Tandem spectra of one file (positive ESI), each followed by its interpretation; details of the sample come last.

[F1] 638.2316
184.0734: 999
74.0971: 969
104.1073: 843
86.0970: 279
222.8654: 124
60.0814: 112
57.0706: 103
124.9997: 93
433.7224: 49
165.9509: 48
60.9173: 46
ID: Fragments with one fitting formula: 104.1073 C5H14NO+, 86.0970 C5H12N+, 74.0971 C4H12N+, 60.0814 C3H10N+. Tentative formulas, best first: C30H37N3NaO11+ (75% of fragment height). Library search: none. RT = 509 s

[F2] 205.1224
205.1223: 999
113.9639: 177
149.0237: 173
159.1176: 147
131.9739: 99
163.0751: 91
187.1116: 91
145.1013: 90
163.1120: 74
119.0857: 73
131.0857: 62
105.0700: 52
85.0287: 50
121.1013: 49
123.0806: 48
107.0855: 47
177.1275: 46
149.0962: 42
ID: Ion formula C13H17O2+; adduct and structure open. RT = 511 s.
Assigned peaks: 85.0287 C4H5O2+; 105.0700 C8H9+; 107.0855 C8H11+ (loss of C5H6O2); 119.0857 C9H11+ (loss of C4H6O2); 121.1013 C9H13+ (loss of C4H4O2); 123.0806 C8H11O+ (loss of C5H6O); 131.0857 C10H11+ (loss of C3H6O2); 145.1013 C11H13+ (loss of C2H4O2); 149.0962 C10H13O+ (loss of C3H4O); 159.1176 C12H15+ (loss of CH2O2); 163.0751 C10H11O2+ (loss of C3H6); 163.1120 C11H15O+ (loss of C2H2O); 177.1275 C12H17O+ (loss of CO); 187.1116 C13H15O+ (loss of H2O); 205.1223 precursor

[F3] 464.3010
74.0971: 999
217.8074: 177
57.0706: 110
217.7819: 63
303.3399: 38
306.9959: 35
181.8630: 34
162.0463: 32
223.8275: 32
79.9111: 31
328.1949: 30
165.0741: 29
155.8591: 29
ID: Ion formula C26H42NO6+; adduct and structure open. A better scan would help confirm this. RT = 507 s.
Assigned peaks: 57.0706 C4H9+

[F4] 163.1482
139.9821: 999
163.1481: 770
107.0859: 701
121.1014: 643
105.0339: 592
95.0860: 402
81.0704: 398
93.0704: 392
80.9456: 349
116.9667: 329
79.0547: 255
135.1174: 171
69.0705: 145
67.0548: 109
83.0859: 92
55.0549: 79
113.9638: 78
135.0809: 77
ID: Ion formula C12H19+; adduct and structure open. Possibly formed in the source. RT = 507 s.
Assigned peaks: 55.0549 C4H7+; 67.0548 C5H7+ (loss of C7H12); 69.0705 C5H9+ (loss of C7H10); 79.0547 C6H7+ (loss of C6H12); 81.0704 C6H9+ (loss of C6H10); 83.0859 C6H11+ (loss of C6H8); 93.0704 C7H9+ (loss of C5H10); 95.0860 C7H11+ (loss of C5H8); 107.0859 C8H11+ (loss of C4H8); 121.1014 C9H13+ (loss of C3H6); 135.1174 C10H15+ (loss of C2H4); 163.1481 precursor

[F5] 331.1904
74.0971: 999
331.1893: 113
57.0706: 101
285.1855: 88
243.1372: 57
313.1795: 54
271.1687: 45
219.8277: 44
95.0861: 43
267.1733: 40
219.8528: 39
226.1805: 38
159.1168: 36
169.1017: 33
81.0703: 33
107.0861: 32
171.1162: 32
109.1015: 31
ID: Ion formula C20H27O4+; adduct and structure open. Much of the strong signal is not assigned to this ion. RT = 506 s

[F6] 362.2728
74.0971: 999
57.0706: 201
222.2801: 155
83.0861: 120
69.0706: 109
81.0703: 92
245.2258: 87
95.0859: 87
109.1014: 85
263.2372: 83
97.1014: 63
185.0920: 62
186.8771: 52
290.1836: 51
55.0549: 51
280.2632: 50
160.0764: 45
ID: Fragments with one fitting formula: 109.1014 C8H13+, 97.1014 C7H13+, 95.0859 C7H11+, 83.0861 C6H11+, 81.0703 C6H9+, 74.0971 C4H12N+. Tentative formulas, best first: C19H40NO3S+ (53% of fragment height). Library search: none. RT = 504 s

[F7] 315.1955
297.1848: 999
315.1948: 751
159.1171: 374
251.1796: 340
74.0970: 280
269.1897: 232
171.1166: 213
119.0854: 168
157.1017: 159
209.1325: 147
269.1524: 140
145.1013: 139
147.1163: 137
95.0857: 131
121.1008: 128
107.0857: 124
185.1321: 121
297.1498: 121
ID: Ion formula C20H27O3+; adduct and structure open. RT = 506 s.
Assigned peaks: 95.0857 C7H11+; 107.0857 C8H11+; 119.0854 C9H11+; 121.1008 C9H13+; 145.1013 C11H13+; 147.1163 C11H15+; 157.1017 C12H13+; 159.1171 C12H15+; 171.1166 C13H15+; 185.1321 C14H17+; 209.1325 C16H17+; 251.1796 C19H23+ (loss of CH2O2 + H2O); 315.1948 precursor

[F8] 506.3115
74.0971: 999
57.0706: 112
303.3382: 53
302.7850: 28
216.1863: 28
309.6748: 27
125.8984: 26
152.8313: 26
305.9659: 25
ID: Fragments with one fitting formula: 74.0971 C4H12N+. Tentative formulas, best first: C28H44NO7+ (39% of fragment height). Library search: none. RT = 503 s

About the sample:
Source given for the study: environmental samples
Acquired on: Q Exactive
Study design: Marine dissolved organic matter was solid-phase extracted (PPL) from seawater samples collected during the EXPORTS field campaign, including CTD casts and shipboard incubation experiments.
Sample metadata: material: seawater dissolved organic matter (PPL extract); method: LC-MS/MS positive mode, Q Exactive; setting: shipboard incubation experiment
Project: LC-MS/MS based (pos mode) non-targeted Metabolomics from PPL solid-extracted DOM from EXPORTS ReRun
Keywords: dom, EXPORTS, Marine Metabolomics
Accession: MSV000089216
